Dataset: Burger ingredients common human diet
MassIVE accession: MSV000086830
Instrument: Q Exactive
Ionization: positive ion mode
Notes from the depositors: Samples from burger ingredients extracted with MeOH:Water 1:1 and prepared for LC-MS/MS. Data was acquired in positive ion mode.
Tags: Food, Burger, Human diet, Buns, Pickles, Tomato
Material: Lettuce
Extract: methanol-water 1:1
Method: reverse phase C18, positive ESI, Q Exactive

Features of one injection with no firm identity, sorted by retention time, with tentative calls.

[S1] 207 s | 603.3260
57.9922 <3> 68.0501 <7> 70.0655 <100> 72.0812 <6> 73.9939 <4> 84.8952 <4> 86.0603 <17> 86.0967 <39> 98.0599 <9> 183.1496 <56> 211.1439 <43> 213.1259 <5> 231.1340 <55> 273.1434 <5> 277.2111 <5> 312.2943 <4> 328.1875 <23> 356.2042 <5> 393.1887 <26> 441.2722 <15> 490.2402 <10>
Mass differences fit C6H10O5 to 441.2722. Low-mass fragments fit 98.0599 C5H8NO+, 86.0967 C5H12N+, 86.0603 C4H8NO+, 72.0812 C4H10N+, 70.0655 C4H8N+, 68.0501 C4H6N+. Commonly read as 86.0967 (leucine or isoleucine immonium), 70.0655 (proline immonium), though other structures fit. Candidate ion formulas, none certain: C30H48N2NaO9+ (90% of fragment height). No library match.

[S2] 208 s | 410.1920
72.0811 <4> 86.0966 <30> [C5H12N+] 88.0395 <2> 136.0759 <16> [C8H10NO+] 138.0919 <3> 141.1024 <7> [C7H13N2O+] 156.1026 <5> [C8H14NO2+] 159.1131 <2> 165.0548 <12> [C9H9O3+] 182.0814 <17> [C9H12NO3+] 183.1132 <9> [C9H15N2O2+] 184.0968 <3> 201.1235 <100> [C9H17N2O3+] 229.1186 <17> [C10H17N2O4+]
Tentatively Asp-Ile-Tyr, CCC(C)C(NC(=O)C(N)CC(=O)O)C(=O)NC(Cc1ccc(O)cc1)C(=O)O or a related isomer (C19H27N3O7, [M+H]+). Class: Polypeptides. Estimated probability 0.52.
Candidates for C19H27N3O7 [M+H]+, with the chance of each: Asp-Ile-Tyr, CCC(C)C(NC(=O)C(N)CC(=O)O)C(=O)NC(Cc1ccc(O)cc1)C(=O)O, p=0.32 | Asp-Leu-Tyr, CC(C)CC(NC(=O)C(N)CC(=O)O)C(=O)NC(Cc1ccc(O)cc1)C(=O)O, p=0.08 | not listed, p=0.60

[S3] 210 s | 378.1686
56.0501 <28> [C3H6N+] 61.0113 <5> [C2H5S+] 70.0655 <22> [C4H8N+] 72.0812 <4> 84.0812 <2> 86.0966 <22> [C5H12N+] 88.0394 <5> [C3H6NO2+] 104.0530 <36> [C4H10NS+] 110.0715 <3> 116.0707 <58> [C5H10NO2+] 120.0808 <13> [C8H10N+] 121.0852 <3> 126.0553 <2> 129.1026 <3> 130.0657 <2> 132.1021 <11> [C6H14NO2+] 150.1954 <2> 152.0014 <2> 153.0661 <15> [C7H9N2O2+] 159.0589 <7> [C6H11N2OS+] 171.0767 <100> [C7H11N2O3+] 174.0583 <4> 175.0876 <6> [C10H11N2O+] 201.0691 <8> [C8H13N2O2S+] 201.1245 <3> 213.1241 <3> 217.0972 <3> 219.0803 <87> [C8H15N2O3S+] 229.0645 <3> 235.1081 <20> [C12H15N2O3+] 247.0748 <25> [C9H15N2O4S+] 247.1285 <5> [C10H19N2O5+] 263.1038 <3> 263.1433 <3>
Ion C15H28N3O6S+, likely [M+H]+ of C15H27N3O6S; structure open. Class: Polypeptides. Estimated probability 0.94.
Candidates for C15H27N3O6S [M+H]+, with the chance of each: Asp-Met-Leu, CSCCC(NC(=O)C(N)CC(=O)O)C(=O)NC(CC(C)C)C(=O)O, p=0.07 | Asp-Met-Ile, CCC(C)C(NC(=O)C(CCSC)NC(=O)C(N)CC(=O)O)C(=O)O, p=0.03 | not listed, p=0.90

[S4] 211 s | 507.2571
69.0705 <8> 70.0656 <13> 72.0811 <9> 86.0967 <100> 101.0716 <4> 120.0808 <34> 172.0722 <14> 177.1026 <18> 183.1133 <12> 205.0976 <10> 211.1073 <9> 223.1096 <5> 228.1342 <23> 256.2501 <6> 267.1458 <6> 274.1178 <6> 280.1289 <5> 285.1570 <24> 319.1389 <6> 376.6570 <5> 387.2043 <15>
Low-mass fragments fit 120.0808 C8H10N+, 86.0967 C5H12N+, 72.0811 C4H10N+, 70.0656 C4H8N+, 69.0705 C5H9+. Commonly read as 120.0808 (phenylalanine immonium), 86.0967 (leucine or isoleucine immonium), though other structures fit. No confident formula. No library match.

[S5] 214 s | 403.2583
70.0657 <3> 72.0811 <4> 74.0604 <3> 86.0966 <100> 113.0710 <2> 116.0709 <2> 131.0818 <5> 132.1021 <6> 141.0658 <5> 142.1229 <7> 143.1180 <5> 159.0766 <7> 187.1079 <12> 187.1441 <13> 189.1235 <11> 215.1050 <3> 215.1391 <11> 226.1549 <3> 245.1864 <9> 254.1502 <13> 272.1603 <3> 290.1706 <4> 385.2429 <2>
Low-mass fragments fit 159.0766 C6H11N2O3+, 142.1229 C8H16NO+, 141.0658 C6H9N2O2+, 132.1021 C6H14NO2+, 131.0818 C5H11N2O2+, 86.0966 C5H12N+. Commonly read as 86.0966 (leucine or isoleucine immonium), though other structures fit. Candidate ion formulas, none certain: C23H35N2O4+ (81% of fragment height). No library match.

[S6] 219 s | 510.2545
69.0707 <3> 70.0656 <10> [C4H8N+] 72.0812 <39> [C4H10N+] 74.0604 <7> [C3H8NO+] 84.0447 <3> 84.0812 <4> [C5H10N+] 86.0967 <39> [C5H12N+] 120.0810 <100> [C8H10N+] 129.1026 <38> [C6H13N2O+] 143.0826 <5> [C6H11N2O2+] 145.0612 <6> [C5H9N2O3+] 155.1170 <5> 157.0975 <11> [C7H13N2O2+] 166.0865 <12> [C9H12NO2+] 171.0771 <22> [C7H11N2O3+] 189.0861 <6> 201.1243 <4> [C9H17N2O3+] 219.1333 <4> 228.0979 <42> [C9H14N3O4+] 233.1651 <5> [C14H21N2O+] 246.1085 <15> [C9H16N3O5+] 258.2794 <4> 265.1554 <4> [C14H21N2O3+] 292.1292 <30> [C14H18N3O4+] 299.1700 <8> [C12H27O8+] 317.1840 <18> 322.1761 <5> [C16H24N3O4+] 327.1671 <8> [C14H23N4O5+] 345.1784 <13> 377.2220 <5> 423.6602 <4>
Ion C23H36N5O8+, likely [M+H]+ of C23H35N5O8; structure open. A better scan would help confirm this. Estimated probability 0.78.
Candidates for C23H35N5O8 [M+H]+, with the chance of each: CC(C)C(NC(=O)CNC(=O)C(NC(=O)C(N)CO)C(C)O)C(=O)NC(Cc1ccccc1)C(=O)O (in silico), p=0.11 | not listed, p=0.89

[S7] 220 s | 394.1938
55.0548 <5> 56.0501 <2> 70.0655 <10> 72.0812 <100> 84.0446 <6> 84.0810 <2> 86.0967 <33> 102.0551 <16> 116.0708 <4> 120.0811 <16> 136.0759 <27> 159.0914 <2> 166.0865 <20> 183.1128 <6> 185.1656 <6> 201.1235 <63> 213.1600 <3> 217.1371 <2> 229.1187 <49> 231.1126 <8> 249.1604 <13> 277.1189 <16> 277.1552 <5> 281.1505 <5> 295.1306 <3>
Low-mass fragments fit 136.0759 C8H10NO+, 120.0811 C8H10N+, 102.0551 C4H8NO2+, 86.0967 C5H12N+, 84.0446 C4H6NO+, 72.0812 C4H10N+, 70.0655 C4H8N+. Commonly read as 136.0759 (tyrosine immonium), 120.0811 (phenylalanine immonium), 86.0967 (leucine or isoleucine immonium), though other structures fit. No confident formula. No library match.

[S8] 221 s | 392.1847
56.0501 <31> [C3H6N+] 61.0112 <10> [C2H5S+] 70.0656 <23> [C4H8N+] 72.0811 <5> [C4H10N+] 84.0446 <11> [C4H6NO+] 86.0967 <34> [C5H12N+] 102.0551 <9> [C4H8NO2+] 104.0530 <100> [C4H10NS+] 116.0710 <23> [C5H10NO2+] 120.0807 <9> [C8H10N+] 122.0601 <9> [C7H8NO+] 129.1021 <4> [C6H13N2O+] 132.1020 <18> [C6H14NO2+] 140.0708 <12> [C7H10NO2+] 149.0234 <6> [C8H5O3+] 150.0271 <4> 167.0700 <5> [C9H11O3+] 167.0821 <4> [C8H11N2O2+] 170.0637 <17> [C8H12NOS+] 185.0914 <4> 188.0743 <79> [C8H14NO2S+] 195.1012 <4> [C11H15O3+] 197.1289 <25> [C10H17N2O2+] 198.0586 <4> [C9H12NO2S+] 213.1128 <9> [C11H17O4+] 215.0853 <6> [C9H15N2O2S+] 231.1138 <5> [C13H15N2O2+] 233.0959 <94> [C9H17N2O3S+] 233.1206 <4> [C11H21O3S+] 233.1306 <6> 243.1343 <56> [C11H19N2O4+] 244.0641 <5> [C10H14NO4S+] 249.1237 <5> [C13H17N2O3+] 261.0909 <87> [C10H17N2O4S+] 261.1459 <14> 392.1819 <5> [C16H30N3O6S+ (precursor)]
Tentatively Met-Glu-Leu, CSCCC(N)C(=O)NC(CCC(=O)O)C(=O)NC(CC(C)C)C(=O)O or a related isomer (C16H29N3O6S, [M+H]+). Estimated probability 0.51.
Candidates for C16H29N3O6S [M+H]+, with the chance of each: Met-Glu-Leu, CSCCC(N)C(=O)NC(CCC(=O)O)C(=O)NC(CC(C)C)C(=O)O, p=0.08 | Met-Glu-Ile, CCC(C)C(NC(=O)C(CCC(=O)O)NC(=O)C(N)CCSC)C(=O)O, p=0.06 | not listed, p=0.86

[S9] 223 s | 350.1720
60.0449 <2> 70.0655 <18> [C4H8N+] 72.0812 <3> 86.0968 <6> [C5H12N+] 87.0555 <5> [C3H7N2O+] 110.0713 <3> 116.0707 <100> [C5H10NO2+] 120.0809 <20> [C8H10N+] 144.0809 <2> 162.0914 <9> [C10H12NO+] 207.1131 <60> [C11H15N2O2+] 235.1082 <8> [C12H15N2O3+]
[M+H]+ of C17H23N3O5; probably Ser-Phe-Pro, NC(CO)C(=O)NC(Cc1ccccc1)C(=O)N1CCCC1C(=O)O or a near isomer. Class: Carboxylic acids and derivatives. Estimated probability 0.74.
Candidates for C17H23N3O5 [M+H]+, with the chance of each: Ser-Phe-Pro, NC(CO)C(=O)NC(Cc1ccccc1)C(=O)N1CCCC1C(=O)O, p=0.74 | not listed, p=0.26

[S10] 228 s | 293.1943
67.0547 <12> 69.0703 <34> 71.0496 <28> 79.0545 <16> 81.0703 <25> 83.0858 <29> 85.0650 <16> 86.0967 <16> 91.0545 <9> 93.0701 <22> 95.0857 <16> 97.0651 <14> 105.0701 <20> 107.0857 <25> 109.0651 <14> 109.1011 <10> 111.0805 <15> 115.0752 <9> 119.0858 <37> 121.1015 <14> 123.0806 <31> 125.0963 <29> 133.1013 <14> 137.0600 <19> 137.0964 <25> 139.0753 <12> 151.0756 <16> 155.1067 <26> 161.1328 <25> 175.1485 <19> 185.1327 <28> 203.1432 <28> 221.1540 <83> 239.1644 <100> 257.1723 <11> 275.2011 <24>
Mass differences fit 2 H2O to 257.1723. Low-mass fragments fit 161.1328 C12H17+, 137.0964 C9H13O+, 133.1013 C10H13+, 125.0963 C8H13O+, 123.0806 C8H11O+, 121.1015 C9H13+, 119.0858 C9H11+, 115.0752 C6H11O2+, 111.0805 C7H11O+, 109.1011 C8H13+, 109.0651 C7H9O+, 107.0857 C8H11+, 105.0701 C8H9+, 97.0651 C6H9O+, 95.0857 C7H11+, 93.0701 C7H9+, 91.0545 C7H7+, 86.0967 C5H12N+, 85.0650 C5H9O+, 83.0858 C6H11+, 81.0703 C6H9+, 79.0545 C6H7+, 71.0496 C4H7O+, 69.0703 C5H9+, 67.0547 C5H7+. Commonly read as 86.0967 (leucine or isoleucine immonium), though other structures fit. No confident formula. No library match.

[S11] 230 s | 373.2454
69.0703 <3> 84.0446 <2> 86.0967 <100> [C5H12N+] 129.0658 <2> 131.1180 <13> [C6H15N2O+] 132.1020 <5> [C6H14NO2+] 143.1181 <4> 157.1340 <6> [C8H17N2O+] 185.1287 <4> [C9H17N2O2+] 189.1243 <3> 197.1287 <3> 208.0977 <3> 225.1237 <5> [C11H17N2O3+] 242.1503 <27> [C11H20N3O3+] 243.1344 <6> [C11H19N2O4+] 260.1611 <4> 373.2444 <3> [C17H33N4O5+ (precursor)]
Tentatively Gln-Leu-Ile, CCC(C)C(NC(=O)C(CC(C)C)NC(=O)C(N)CCC(N)=O)C(=O)O or a related isomer (C17H32N4O5, [M+H]+). Class: Carboxylic acids and derivatives. Estimated probability 0.51.

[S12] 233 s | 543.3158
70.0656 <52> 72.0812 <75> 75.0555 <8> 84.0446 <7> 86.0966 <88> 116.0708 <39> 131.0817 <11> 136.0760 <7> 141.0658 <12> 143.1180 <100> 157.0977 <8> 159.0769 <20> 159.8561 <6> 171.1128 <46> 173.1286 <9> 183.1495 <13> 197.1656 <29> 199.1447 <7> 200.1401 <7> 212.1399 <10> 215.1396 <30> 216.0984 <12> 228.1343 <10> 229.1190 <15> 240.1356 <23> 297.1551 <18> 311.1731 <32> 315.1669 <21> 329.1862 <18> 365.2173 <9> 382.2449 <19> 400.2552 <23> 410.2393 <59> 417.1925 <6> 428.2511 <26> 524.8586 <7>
Low-mass fragments fit 173.1286 C8H17N2O2+, 171.1128 C8H15N2O2+, 159.0769 C6H11N2O3+, 157.0977 C7H13N2O2+, 143.1180 C7H15N2O+, 141.0658 C6H9N2O2+, 136.0760 C8H10NO+, 131.0817 C5H11N2O2+, 116.0708 C5H10NO2+, 86.0966 C5H12N+, 84.0446 C4H6NO+, 75.0555 C2H7N2O+, 72.0812 C4H10N+, 70.0656 C4H8N+. Commonly read as 86.0966 (leucine or isoleucine immonium), 70.0656 (proline immonium), though other structures fit. No confident formula. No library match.

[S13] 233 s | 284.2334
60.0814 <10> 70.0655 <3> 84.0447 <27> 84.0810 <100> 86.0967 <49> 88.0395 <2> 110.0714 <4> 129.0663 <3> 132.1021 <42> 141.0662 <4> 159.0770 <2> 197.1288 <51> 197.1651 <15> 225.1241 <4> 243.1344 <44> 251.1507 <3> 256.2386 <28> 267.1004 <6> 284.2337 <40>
Mass differences fit CO to 256.2386. Low-mass fragments fit 132.1021 C6H14NO2+, 86.0967 C5H12N+, 84.0810 C5H10N+, 84.0447 C4H6NO+, 60.0814 C3H10N+. Commonly read as 86.0967 (leucine or isoleucine immonium), 84.0810 (lysine or pipecolate immonium), 84.0447 (glutamate or glutamine fragment), though other structures fit. Candidate ion formulas, none certain: C15H30N3O2+ (77% of fragment height). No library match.

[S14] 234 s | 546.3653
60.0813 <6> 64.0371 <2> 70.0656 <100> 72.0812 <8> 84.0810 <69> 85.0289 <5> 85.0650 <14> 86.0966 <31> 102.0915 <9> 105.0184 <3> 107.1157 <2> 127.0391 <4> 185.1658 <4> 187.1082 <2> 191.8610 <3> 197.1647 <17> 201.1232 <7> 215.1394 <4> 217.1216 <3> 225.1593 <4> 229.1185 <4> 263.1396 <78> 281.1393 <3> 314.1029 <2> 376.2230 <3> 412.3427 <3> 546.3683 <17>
Low-mass fragments fit 102.0915 C5H12NO+, 86.0966 C5H12N+, 85.0650 C5H9O+, 85.0289 C4H5O2+, 84.0810 C5H10N+, 72.0812 C4H10N+, 70.0656 C4H8N+, 60.0813 C3H10N+. Commonly read as 86.0966 (leucine or isoleucine immonium), 84.0810 (lysine or pipecolate immonium), 70.0656 (proline immonium), though other structures fit. No confident formula. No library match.

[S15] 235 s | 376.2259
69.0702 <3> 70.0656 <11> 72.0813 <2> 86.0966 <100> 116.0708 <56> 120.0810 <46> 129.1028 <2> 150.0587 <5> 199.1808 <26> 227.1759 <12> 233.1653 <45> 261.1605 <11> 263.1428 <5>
Low-mass fragments fit 120.0810 C8H10N+, 116.0708 C5H10NO2+, 86.0966 C5H12N+, 70.0656 C4H8N+. Commonly read as 120.0810 (phenylalanine immonium), 86.0966 (leucine or isoleucine immonium), though other structures fit. No confident formula. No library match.

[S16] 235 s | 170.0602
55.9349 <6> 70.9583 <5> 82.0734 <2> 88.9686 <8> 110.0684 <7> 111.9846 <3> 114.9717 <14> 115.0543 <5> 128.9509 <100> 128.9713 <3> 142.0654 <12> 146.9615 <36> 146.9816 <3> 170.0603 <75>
Ion formula C11H8NO+; adduct and structure open. Some main peaks are unassigned, so the spectrum may be mixed.
